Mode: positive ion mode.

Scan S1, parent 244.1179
(69.070,22) = C5H9+|(73.029,3)
(73.065,8) = C4H9O+|(85.029,11) = C4H5O2+
(86.097,23) = C5H12N+|(97.065,7) = C6H9O+
(130.050,18) = C5H8NO3+|(142.050,71) = C6H8NO3+
(151.977,4)|(154.149,3)
(156.065,7) = C7H10NO3+ (loss of C4H8O2)|(169.086,59) = C9H13O3+ (loss of C2H5NO2)
(170.914,4)|(171.921,4)
(187.916,11)|(188.924,10)
(198.112,100) = C10H16NO3+ (loss of CH2O2)|(200.887,4)
(203.911,10)|(205.927,14)
(206.962,3)|(213.933,17)
(225.016,3)|(231.943,14)
(244.118,51) = precursor
C11H18NO5+; most likely C11H17NO5 as [M+H]+. No structure assigned. Class: Carboxylic acids and derivatives. Estimated probability 0.82. RT = 1.8 min.
Ranked candidates for C11H17NO5 [M+H]+: CC(C)CC(C(=O)O)N1CC(C(=O)O)CC1=O, p=22%; CCC(C)C(C(=O)O)N1CC(C(=O)O)CC1=O, p=5%; other, p=73%

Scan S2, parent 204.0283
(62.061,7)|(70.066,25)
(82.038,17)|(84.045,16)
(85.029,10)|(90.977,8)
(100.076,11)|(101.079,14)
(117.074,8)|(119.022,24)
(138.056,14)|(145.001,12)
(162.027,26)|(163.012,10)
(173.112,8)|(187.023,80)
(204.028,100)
Ion formula C6H7KN5O+; adduct and structure open. Another ion of the same compound would help confirm this. RT = 0.7 min

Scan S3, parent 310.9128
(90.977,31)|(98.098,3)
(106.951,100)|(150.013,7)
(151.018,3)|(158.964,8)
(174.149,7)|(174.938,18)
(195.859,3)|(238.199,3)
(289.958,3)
Likely inorganic or metal-containing ion. Estimated probability 0.80. RT = 0.7 min

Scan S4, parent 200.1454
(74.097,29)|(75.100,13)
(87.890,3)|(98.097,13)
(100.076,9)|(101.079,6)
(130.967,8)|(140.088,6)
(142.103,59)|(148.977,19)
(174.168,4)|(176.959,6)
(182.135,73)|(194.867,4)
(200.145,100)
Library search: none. No confident formula. Neutral losses: H2O to 182.135. RT = 1.0 min

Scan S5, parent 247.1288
(55.055,3)|(72.081,100) = C4H10N+ valine immonium
(84.045,50) = C4H6NO+|(118.086,49) = C5H12NO2+ (*NC(C(=O)O)C(C)C)
(130.050,16) = C5H8NO3+ (*C(=O)CCC(N)C(=O)O)|(156.102,6) = C8H14NO2+ (loss of C2H5NO3)
(184.097,24) = C9H14NO3+ (loss of CH5NO2)|(230.102,11) = C10H16NO5+ (loss of NH3)
(247.129,5) = precursor
Likely gamma-glutamylvaline, CC(C)C(NC(=O)CCC(N)C(=O)O)C(=O)O (C10H18N2O5, [M+H]+). Class: Carboxylic acids and derivatives. Estimated probability 0.71. RT = 0.7 min.
Ranked candidates for C10H18N2O5 [M+H]+: gamma-glutamylvaline, CC(C)C(NC(=O)CCC(N)C(=O)O)C(=O)O, p=71%; 2-amino-5-[[(1S)-1-carboxybutyl]amino]-5-oxopentanoic acid, CCCC(NC(=O)CCC(N)C(=O)O)C(=O)O, p=4%; other, p=25%

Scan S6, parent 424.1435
(188.054,12)|(217.058,2)
(218.065,79) = C7H9N5NaO2+|(218.089,3)
(225.075,3)|(262.091,48) = C9H13N5NaO3+
(285.093,2)|(326.082,2)
(424.144,100) = precursor
C15H23N5NaO8+; most likely C15H23N5O8 as [M+Na]+. No structure assigned. Class: Pteridines and derivatives. Another ion of the same compound would help confirm this. Estimated probability 0.85. RT = 0.7 min

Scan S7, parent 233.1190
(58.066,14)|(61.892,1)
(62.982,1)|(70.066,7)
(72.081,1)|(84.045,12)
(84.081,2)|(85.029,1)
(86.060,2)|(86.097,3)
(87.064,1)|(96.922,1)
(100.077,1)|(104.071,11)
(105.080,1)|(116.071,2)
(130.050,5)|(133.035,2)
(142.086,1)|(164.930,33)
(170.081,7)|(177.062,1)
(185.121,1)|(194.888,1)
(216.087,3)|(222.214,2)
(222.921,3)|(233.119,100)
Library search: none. No confident formula. RT = 0.7 min

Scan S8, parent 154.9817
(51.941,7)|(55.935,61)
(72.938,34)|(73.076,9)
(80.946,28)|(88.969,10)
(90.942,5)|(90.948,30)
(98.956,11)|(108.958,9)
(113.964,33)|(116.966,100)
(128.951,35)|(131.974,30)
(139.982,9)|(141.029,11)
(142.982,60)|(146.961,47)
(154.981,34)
Likely inorganic or metal-containing ion. Estimated probability 0.80. RT = 1.8 min

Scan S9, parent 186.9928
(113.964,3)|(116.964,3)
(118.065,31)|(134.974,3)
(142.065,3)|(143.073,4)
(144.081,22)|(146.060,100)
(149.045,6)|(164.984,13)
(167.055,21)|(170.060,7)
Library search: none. No confident formula. RT = 1.6 min

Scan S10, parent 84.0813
(53.003,6)|(55.055,13) = C4H7+ (loss of CH3N)
(56.050,20) = C3H6N+ (loss of C2H4)|(84.081,100) = precursor
Best ion formula, uncertain: C5H10N+. Estimated probability 0.88. RT = 1.2 min.
Ranked candidates for C5H9N [M+H]+: 2-methyl-1-azabicyclo[1.1.1]pentane, CC1C2CN1C2, p=10%; 1,2,3,6-Tetrahydropyridine, C1=CCNCC1, p=7%; 2-Methylbutyronitrile, CCC(C)C#N, p=5%; other, p=78%

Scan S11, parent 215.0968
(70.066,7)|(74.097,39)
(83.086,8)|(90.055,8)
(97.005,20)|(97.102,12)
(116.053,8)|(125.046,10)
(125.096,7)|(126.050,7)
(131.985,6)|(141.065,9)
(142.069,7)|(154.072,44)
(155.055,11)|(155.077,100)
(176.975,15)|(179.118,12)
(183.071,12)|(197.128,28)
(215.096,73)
Ion formula C7H12N5O3+; adduct and structure open. What was isolated is the M+1 isotope of that ion. RT = 0.9 min

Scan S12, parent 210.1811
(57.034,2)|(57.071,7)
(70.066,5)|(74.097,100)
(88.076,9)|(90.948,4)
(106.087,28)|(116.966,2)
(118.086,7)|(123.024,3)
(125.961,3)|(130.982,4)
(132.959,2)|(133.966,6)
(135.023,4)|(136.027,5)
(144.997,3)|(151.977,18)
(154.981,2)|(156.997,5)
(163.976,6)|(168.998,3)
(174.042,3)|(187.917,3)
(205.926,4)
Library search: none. No confident formula. Small ions: 106.087 C4H12NO2+, 88.076 C4H10NO+. RT = 1.1 min

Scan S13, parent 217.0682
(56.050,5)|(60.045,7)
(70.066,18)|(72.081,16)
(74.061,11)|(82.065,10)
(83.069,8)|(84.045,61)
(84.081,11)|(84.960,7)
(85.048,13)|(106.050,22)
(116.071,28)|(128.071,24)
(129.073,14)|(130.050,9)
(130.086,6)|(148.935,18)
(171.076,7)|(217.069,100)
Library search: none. No confident formula. Small ions: 171.076 C7H11N2O3+, 106.050 C3H8NO3+, 82.065 C5H8N+, 74.061 C3H8NO+, 70.066 C4H8N+, 60.045 C2H6NO+. RT = 0.7 min

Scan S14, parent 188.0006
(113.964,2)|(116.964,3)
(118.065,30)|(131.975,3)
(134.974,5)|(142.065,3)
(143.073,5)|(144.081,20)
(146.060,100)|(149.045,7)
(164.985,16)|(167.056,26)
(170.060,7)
Reads as iron adduct ion (FeC5H10NO3+). Estimated probability 0.95. RT = 1.5 min

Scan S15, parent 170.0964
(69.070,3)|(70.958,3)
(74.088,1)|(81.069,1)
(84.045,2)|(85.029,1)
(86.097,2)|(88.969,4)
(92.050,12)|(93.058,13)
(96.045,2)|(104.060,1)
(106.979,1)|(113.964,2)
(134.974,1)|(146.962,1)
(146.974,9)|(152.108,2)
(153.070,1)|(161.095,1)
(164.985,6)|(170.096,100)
Ion formula C12H12N+; adduct and structure open. RT = 1.4 min

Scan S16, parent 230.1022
(55.055,7) = C4H7+|(58.066,3)
(59.050,3)|(72.081,13) = C4H10N+
(84.045,2)|(85.029,3)
(101.060,4)|(130.050,5) = C5H8NO3+
(184.097,100) = C9H14NO3+ (loss of CH2O2)|(230.102,23) = precursor
C10H16NO5+; most likely C10H15NO5 as [M+H]+. No structure assigned. Class: Carboxylic acids and derivatives. Estimated probability 0.82. RT = 1.0 min.
Ranked candidates for C10H15NO5 [M+H]+: CC(C)C(C(=O)O)N1C(=O)CCC1C(=O)O (in silico), p=16%; CC(C)C(C(=O)O)N1CC(C(=O)O)CC1=O, p=5%; other, p=79%

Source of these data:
Organism or sample type: Synechococcus elongatus
MS platform: Q Exactive HF
Preparation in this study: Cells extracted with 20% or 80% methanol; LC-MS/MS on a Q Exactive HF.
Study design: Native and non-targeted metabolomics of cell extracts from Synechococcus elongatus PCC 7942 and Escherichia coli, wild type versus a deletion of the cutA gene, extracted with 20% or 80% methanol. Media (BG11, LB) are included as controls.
Extract: 20% methanol
Genotype: cutA deletion
Strain: PCC 7942
Study: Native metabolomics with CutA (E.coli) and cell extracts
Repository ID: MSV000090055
